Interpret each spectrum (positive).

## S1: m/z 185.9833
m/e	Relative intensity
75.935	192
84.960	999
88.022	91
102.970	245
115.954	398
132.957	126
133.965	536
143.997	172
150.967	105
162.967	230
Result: Reads as inorganic or metal-containing ion. Retention 15 s.

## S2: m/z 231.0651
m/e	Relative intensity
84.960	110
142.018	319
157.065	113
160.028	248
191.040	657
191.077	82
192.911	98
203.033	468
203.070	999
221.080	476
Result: Losses from the precursor: CO to 203.070, C2H4 to 203.033, C2H2O3 to 157.065. Peaks explained: 203.070 C12H11O3+, 203.033 C11H7O4+, 157.065 C11H9O+. Ion formula probably C13H11O4+. Some main peaks are unassigned, so the spectrum may be mixed. Retention 16 s.

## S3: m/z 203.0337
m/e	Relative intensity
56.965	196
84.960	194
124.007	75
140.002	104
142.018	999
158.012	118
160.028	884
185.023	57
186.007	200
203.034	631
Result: Reads as calcium adduct ion (CaC5H11N2O4+). Retention 16 s.

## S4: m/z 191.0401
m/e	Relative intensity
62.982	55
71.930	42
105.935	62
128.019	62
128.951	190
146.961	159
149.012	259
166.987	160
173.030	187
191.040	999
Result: Reads as inorganic or metal-containing ion. Retention 18 s.

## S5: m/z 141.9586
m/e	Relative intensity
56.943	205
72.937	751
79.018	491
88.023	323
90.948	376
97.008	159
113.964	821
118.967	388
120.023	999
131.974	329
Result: Reads as inorganic or metal-containing ion. This scan alone may not settle the call. Retention 19 s.

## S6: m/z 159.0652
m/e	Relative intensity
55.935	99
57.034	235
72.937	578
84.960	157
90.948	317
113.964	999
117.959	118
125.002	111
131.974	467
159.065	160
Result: Ion formula probably C7H11O4+. This spectrum alone may not be enough to confirm it. Some main peaks are unassigned, so the spectrum may be mixed. Retention 19 s.

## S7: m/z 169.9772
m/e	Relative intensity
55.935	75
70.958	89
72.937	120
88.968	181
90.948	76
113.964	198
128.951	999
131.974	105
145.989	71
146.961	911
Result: Reads as inorganic or metal-containing ion. Retention 19 s.

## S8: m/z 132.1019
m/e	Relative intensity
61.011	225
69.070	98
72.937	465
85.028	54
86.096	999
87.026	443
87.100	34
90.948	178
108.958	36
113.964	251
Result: Losses from the precursor: CH2O2 to 86.096. Peaks explained: 86.096 C5H12N+, 69.070 C5H9+. [M+H]+ of C6H13NO2; a weak lead is Leucine, CC(C)CC(N)C(=O)O or something close to it. Some main peaks are unassigned, so the spectrum may be mixed. Retention 20 s.

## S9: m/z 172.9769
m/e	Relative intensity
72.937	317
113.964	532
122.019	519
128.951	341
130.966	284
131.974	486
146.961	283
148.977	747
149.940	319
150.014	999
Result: Reads as inorganic or metal-containing ion. Retention 20 s.

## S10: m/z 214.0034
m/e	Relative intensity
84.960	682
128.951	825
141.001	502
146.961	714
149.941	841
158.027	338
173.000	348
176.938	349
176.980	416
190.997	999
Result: Reads as inorganic or metal-containing ion. Retention 20 s.

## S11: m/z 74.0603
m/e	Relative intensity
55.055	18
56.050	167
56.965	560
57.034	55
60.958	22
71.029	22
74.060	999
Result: Losses from the precursor: H2O to 56.050. Fragments: 57.034 C3H5O+, 56.050 C3H6N+. Likely formula C3H7NO ([M+H]+, ion C3H8NO+). Retention 21 s.

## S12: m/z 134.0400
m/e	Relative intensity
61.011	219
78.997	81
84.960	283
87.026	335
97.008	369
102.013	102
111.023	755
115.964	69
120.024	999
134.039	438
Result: Losses from the precursor: CH4O to 102.013. No formula scored well. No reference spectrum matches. Retention 21 s.

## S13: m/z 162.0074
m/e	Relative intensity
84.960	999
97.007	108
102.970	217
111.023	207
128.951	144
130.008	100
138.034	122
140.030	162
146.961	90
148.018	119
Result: Reads as inorganic or metal-containing ion. Retention 21 s.

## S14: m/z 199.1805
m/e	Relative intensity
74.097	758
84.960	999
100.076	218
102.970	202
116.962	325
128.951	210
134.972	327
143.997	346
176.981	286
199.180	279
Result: Composition C11H23N2O+; not identified further. This scan alone may not settle the call. Some main peaks are unassigned, so the spectrum may be mixed. Retention 21 s.

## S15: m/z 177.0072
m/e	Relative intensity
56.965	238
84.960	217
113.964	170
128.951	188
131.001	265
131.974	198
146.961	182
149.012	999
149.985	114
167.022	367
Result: Reads as calcium adduct ion (CaC4H9O5+). Retention 22 s.

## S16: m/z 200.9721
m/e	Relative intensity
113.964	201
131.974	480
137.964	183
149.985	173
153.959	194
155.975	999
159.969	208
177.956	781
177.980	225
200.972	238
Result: Reads as inorganic or metal-containing ion. Retention 22 s.

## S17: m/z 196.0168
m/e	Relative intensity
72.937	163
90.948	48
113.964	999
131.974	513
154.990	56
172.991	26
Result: Reads as inorganic or metal-containing ion. Retention 23 s.

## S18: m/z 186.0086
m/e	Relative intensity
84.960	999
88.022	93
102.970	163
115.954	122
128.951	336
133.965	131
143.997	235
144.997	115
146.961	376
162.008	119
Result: Reads as inorganic or metal-containing ion. Retention 24 s.

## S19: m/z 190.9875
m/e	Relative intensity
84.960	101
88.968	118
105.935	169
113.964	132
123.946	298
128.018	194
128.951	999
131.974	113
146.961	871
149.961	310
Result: Reads as inorganic or metal-containing ion. Retention 25 s.

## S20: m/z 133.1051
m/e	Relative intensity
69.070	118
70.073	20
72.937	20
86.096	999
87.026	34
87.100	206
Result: [M+H]+ of C6H13NO2; a weak lead is Isoleucine, CCC(C)C(N)C(=O)O or something close to it. Likely class: Carboxylic acids and derivatives. What was isolated is the M+1 isotope of that ion. Retention 29 s.

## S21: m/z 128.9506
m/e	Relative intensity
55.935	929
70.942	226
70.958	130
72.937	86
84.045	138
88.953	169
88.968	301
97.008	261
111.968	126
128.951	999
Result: Reads as inorganic or metal-containing ion. Retention 31 s.

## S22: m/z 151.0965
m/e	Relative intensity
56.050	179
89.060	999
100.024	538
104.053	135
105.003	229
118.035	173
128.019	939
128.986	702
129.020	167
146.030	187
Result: Tentatively Triethylene glycol, OCCOCCOCCO (C6H14O4, [M+H]+). Some main peaks are unassigned, so the spectrum may be mixed. Retention 32 s.

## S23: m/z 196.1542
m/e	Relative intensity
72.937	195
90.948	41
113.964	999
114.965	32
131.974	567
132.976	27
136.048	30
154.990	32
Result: Reads as inorganic or metal-containing ion. Retention 33 s.

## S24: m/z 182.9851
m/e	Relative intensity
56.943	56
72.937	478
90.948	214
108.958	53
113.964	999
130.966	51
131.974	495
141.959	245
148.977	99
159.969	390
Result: Reads as inorganic or metal-containing ion. Retention 34 s.

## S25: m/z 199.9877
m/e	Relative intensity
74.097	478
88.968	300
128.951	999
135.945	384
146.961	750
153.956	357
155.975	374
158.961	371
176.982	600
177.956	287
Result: Reads as inorganic or metal-containing ion. Retention 34 s.

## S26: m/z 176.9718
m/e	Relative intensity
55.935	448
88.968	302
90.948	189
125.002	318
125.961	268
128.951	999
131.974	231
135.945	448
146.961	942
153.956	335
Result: Reads as inorganic or metal-containing ion. Retention 35 s.

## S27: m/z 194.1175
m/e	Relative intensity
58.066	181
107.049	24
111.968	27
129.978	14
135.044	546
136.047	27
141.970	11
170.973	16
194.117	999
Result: Losses from the precursor: C3H9N to 135.044. Main product ions: 135.044 C8H7O2+, 58.066 C3H8N+. Likely formula C11H16NO2 ([M]+, ion C11H16NO2+). Retention 35 s.
Structure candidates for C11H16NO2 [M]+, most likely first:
(4-carboxyphenyl)methyl-trimethylazanium, C[N+](C)(C)Cc1ccc(C(=O)O)cc1, p=0.57
(3-carboxyphenyl)methyl-trimethylazanium, C[N+](C)(C)Cc1cccc(C(=O)O)c1, p=0.06
not listed, p=0.37

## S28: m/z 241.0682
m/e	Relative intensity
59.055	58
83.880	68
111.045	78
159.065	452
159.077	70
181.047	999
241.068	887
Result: Losses from the precursor: C2H4O2 to 181.047. Assigned ions: 181.047 C7H10NaO4+, 159.065 C7H11O4+. Tentatively triacetin, CC(=O)OCC(COC(C)=O)OC(C)=O (C9H14O6, [M+Na]+). Retention 35 s.
Structure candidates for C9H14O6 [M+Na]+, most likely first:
triacetin, CC(=O)OCC(COC(C)=O)OC(C)=O, p=0.65
dimethyl 3-acetyloxypentanedioate, COC(=O)CC(CC(=O)OC)OC(C)=O, p=0.04
not listed, p=0.31

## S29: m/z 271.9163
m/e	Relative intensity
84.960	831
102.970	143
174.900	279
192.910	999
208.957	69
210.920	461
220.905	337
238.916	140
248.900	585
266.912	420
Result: Reads as inorganic or metal-containing ion. Retention 36 s.

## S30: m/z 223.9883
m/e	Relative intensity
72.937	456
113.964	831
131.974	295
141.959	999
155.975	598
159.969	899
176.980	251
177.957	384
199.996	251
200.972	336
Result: Reads as inorganic or metal-containing ion. Retention 36 s.

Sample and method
Source given for the study: food fermentation metagenome
Instrument: Q Exactive
Preparation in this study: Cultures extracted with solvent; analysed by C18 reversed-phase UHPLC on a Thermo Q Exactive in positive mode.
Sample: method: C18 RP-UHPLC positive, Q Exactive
Study: cheese cultures - Jan 2018
